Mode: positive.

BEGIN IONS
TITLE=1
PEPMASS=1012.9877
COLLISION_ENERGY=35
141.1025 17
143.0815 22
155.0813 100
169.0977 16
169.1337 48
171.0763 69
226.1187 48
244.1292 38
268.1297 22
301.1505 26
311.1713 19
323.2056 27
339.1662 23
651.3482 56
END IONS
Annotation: Low-mass fragments fit 171.0763 C7H11N2O3+, 169.1337 C9H17N2O+, 169.0977 C8H13N2O2+, 155.0813 C7H11N2O2+, 143.0815 C6H11N2O2+, 141.1025 C7H13N2O+. No confident formula. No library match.

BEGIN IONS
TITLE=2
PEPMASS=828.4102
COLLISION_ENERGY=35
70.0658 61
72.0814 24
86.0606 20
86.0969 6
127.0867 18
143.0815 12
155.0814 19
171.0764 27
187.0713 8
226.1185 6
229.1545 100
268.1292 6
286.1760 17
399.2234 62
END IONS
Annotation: Low-mass fragments fit 171.0764 C7H11N2O3+, 155.0814 C7H11N2O2+, 143.0815 C6H11N2O2+, 127.0867 C6H11N2O+, 86.0969 C5H12N+, 86.0606 C4H8NO+. No confident formula. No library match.

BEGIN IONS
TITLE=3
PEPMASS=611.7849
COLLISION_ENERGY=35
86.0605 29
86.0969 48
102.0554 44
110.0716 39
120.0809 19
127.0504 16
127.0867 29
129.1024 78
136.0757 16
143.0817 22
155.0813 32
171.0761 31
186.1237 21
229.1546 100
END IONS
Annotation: Low-mass fragments fit 171.0761 C7H11N2O3+, 155.0813 C7H11N2O2+, 143.0817 C6H11N2O2+, 136.0757 C8H10NO+, 129.1024 C6H13N2O+, 127.0867 C6H11N2O+, 127.0504 C5H7N2O2+, 120.0809 C8H10N+, 110.0716 C5H8N3+, 102.0554 C4H8NO2+, 86.0969 C5H12N+, 86.0605 C4H8NO+. Commonly read as 136.0757 (tyrosine immonium), 120.0809 (phenylalanine immonium), 110.0716 (histidine immonium), though other structures fit. No confident formula. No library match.

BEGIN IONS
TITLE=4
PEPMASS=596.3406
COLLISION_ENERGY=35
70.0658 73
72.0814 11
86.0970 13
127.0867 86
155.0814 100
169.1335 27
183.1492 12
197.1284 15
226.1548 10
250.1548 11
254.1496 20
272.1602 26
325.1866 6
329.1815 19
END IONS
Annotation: C27H46N7O8+; most likely C27H45N7O8 as [M+H]+. No structure assigned. (p = 0.88).
Structure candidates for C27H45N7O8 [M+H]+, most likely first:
- CC(C)CC(NC(=O)C1CCCN1C(=O)CN)C(=O)NCC(=O)N1CCCC1C(=O)NC(C(=O)NCC(=O)O)C(C)C (in silico) 10%
- not listed 90%
Peak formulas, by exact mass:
- m/z 70.0658 C4H8N+
- m/z 72.0814 C4H10N+
- m/z 86.0970 C5H12N+
- m/z 127.0867 C6H11N2O+
- m/z 155.0814 C7H11N2O2+
- m/z 169.1335 C9H17N2O+
- m/z 183.1492 C10H19N2O+
- m/z 197.1284 C10H17N2O2+
- m/z 226.1548 C11H20N3O2+
- m/z 250.1548 C13H20N3O2+
- m/z 254.1496 C12H20N3O3+
- m/z 272.1602 C12H22N3O4+
- m/z 329.1815 C14H25N4O5+

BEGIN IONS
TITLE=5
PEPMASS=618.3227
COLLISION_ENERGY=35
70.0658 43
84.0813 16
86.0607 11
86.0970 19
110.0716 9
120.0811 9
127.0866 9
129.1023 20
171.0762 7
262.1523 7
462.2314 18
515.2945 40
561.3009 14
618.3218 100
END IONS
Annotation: C27H45N7NaO8+; most likely C27H45N7O8 as [M+Na]+. No structure assigned. Likely class: Polypeptides. This ion alone may not settle the call. (p = 0.86).
Peak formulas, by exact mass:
- m/z 70.0658 C4H8N+
- m/z 84.0813 C5H10N+
- m/z 86.0607 C4H8NO+
- m/z 86.0970 C5H12N+
- m/z 110.0716 C5H8N3+
- m/z 120.0811 C8H10N+
- m/z 127.0866 C6H11N2O+
- m/z 129.1023 C6H13N2O+
- m/z 171.0762 C7H11N2O3+
- m/z 262.1523 C12H21N3NaO2+
- m/z 462.2314 C17H32N7O8+ (C10H13Na lost)
- m/z 515.2945 C24H40N6NaO5+ (C3H5NO3 lost)
- m/z 561.3009 C25H42N6NaO7+ (C2H3NO lost)
- m/z 618.3218 C27H45N7NaO8+ (precursor)

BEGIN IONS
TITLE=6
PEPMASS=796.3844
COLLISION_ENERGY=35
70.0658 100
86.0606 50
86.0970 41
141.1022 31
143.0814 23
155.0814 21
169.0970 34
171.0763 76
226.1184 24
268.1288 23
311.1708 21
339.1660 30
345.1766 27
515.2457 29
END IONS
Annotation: Low-mass fragments fit 171.0763 C7H11N2O3+, 169.0970 C8H13N2O2+, 155.0814 C7H11N2O2+, 143.0814 C6H11N2O2+, 141.1022 C7H13N2O+, 86.0970 C5H12N+, 86.0606 C4H8NO+. Commonly read as 86.0970 (leucine or isoleucine immonium), though other structures fit. No confident formula. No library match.

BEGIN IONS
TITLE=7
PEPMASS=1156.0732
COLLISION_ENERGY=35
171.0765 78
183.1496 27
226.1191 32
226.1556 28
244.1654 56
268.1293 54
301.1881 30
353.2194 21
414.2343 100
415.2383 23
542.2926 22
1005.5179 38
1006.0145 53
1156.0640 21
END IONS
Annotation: Low-mass fragments fit 171.0765 C7H11N2O3+. No confident formula. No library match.

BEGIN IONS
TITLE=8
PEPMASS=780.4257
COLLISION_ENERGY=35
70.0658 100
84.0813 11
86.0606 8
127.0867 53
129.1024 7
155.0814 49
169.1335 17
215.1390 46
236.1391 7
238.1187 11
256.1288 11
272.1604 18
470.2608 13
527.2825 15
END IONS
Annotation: Low-mass fragments fit 169.1335 C9H17N2O+, 155.0814 C7H11N2O2+, 129.1024 C6H13N2O+, 127.0867 C6H11N2O+, 86.0606 C4H8NO+, 84.0813 C5H10N+. No confident formula. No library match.

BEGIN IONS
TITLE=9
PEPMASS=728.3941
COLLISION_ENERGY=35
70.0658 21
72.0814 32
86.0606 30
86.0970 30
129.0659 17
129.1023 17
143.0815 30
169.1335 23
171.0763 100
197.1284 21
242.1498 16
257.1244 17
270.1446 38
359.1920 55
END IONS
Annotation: Tentative composition C31H54N9O11+. (p = 0.81).
Peak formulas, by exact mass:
- m/z 70.0658 C4H8N+
- m/z 72.0814 C4H10N+
- m/z 86.0606 C4H8NO+
- m/z 86.0970 C5H12N+
- m/z 129.0659 C5H9N2O2+
- m/z 129.1023 C6H13N2O+
- m/z 143.0815 C6H11N2O2+
- m/z 169.1335 C9H17N2O+
- m/z 171.0763 C7H11N2O3+
- m/z 197.1284 C10H17N2O2+
- m/z 242.1498 C11H20N3O3+
- m/z 270.1446 C12H20N3O4+

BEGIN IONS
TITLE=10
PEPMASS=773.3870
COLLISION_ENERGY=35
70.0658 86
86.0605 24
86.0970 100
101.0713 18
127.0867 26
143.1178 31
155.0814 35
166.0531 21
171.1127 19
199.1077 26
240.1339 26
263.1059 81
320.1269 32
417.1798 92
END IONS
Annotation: Low-mass fragments fit 171.1127 C8H15N2O2+, 155.0814 C7H11N2O2+, 143.1178 C7H15N2O+, 127.0867 C6H11N2O+, 101.0713 C4H9N2O+, 86.0970 C5H12N+, 86.0605 C4H8NO+. Commonly read as 86.0970 (leucine or isoleucine immonium), though other structures fit. No confident formula. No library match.

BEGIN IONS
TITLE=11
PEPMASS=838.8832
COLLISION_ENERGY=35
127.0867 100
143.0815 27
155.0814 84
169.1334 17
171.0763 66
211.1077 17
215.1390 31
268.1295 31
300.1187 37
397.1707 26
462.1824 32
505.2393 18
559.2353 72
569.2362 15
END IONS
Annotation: Low-mass fragments fit 171.0763 C7H11N2O3+, 169.1334 C9H17N2O+, 155.0814 C7H11N2O2+, 143.0815 C6H11N2O2+, 127.0867 C6H11N2O+. No confident formula. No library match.

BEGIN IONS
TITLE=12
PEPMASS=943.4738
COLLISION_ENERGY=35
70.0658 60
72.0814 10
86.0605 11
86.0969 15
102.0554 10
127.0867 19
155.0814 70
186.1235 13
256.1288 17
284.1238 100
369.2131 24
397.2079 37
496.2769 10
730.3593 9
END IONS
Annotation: C40H67N10O16+; most likely C40H66N10O16 as [M+H]+. No structure assigned. (p = 0.72).
Peak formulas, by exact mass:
- m/z 70.0658 C4H8N+
- m/z 72.0814 C4H10N+
- m/z 86.0605 C4H8NO+
- m/z 86.0969 C5H12N+
- m/z 102.0554 C4H8NO2+
- m/z 127.0867 C6H11N2O+
- m/z 155.0814 C7H11N2O2+
- m/z 186.1235 C8H16N3O2+
- m/z 256.1288 C11H18N3O4+
- m/z 284.1238 C12H18N3O5+
- m/z 730.3593 C26H52N9O15+

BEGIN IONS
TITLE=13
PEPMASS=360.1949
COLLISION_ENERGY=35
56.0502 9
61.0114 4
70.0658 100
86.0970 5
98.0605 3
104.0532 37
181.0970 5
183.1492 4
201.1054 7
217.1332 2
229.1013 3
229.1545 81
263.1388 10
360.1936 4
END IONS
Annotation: C16H30N3O4S+; most likely C16H29N3O4S as [M+H]+. No structure assigned. (p = 0.90).
Structure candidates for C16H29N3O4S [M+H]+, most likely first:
- Met-Pro-Leu, CSCCC(N)C(=O)N1CCCC1C(=O)NC(CC(C)C)C(=O)O 20%
- Met-Pro-Ile, CCC(C)C(NC(=O)C1CCCN1C(=O)C(N)CCSC)C(=O)O 17%
- not listed 63%
Peak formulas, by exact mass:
- m/z 56.0502 C3H6N+
- m/z 70.0658 C4H8N+
- m/z 86.0970 C5H12N+
- m/z 104.0532 C4H10NS+
- m/z 181.0970 C9H13N2O2+ (C7H17NO2S lost)
- m/z 201.1054 C9H17N2OS+ (C7H13NO3 lost)
- m/z 229.1545 C11H21N2O3+ (C5H9NOS lost)
- m/z 263.1388 C14H19N2O3+ (C2H11NOS lost)
- m/z 360.1936 C16H30N3O4S+ (precursor)

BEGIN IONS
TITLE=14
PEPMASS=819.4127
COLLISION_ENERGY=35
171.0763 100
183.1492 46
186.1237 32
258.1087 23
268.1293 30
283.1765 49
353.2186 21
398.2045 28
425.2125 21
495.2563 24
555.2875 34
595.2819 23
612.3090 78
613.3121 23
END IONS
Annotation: Low-mass fragments fit 171.0763 C7H11N2O3+. No confident formula. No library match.

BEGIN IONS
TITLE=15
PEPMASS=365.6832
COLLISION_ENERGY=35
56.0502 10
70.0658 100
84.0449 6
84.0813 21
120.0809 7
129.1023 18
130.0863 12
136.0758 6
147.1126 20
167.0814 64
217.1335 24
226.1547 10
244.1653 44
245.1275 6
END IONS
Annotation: Low-mass fragments fit 147.1126 C6H15N2O2+, 136.0758 C8H10NO+, 130.0863 C6H12NO2+, 129.1023 C6H13N2O+, 120.0809 C8H10N+, 84.0813 C5H10N+, 84.0449 C4H6NO+. Commonly read as 84.0813 (lysine or pipecolate immonium), though other structures fit. No confident formula. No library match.
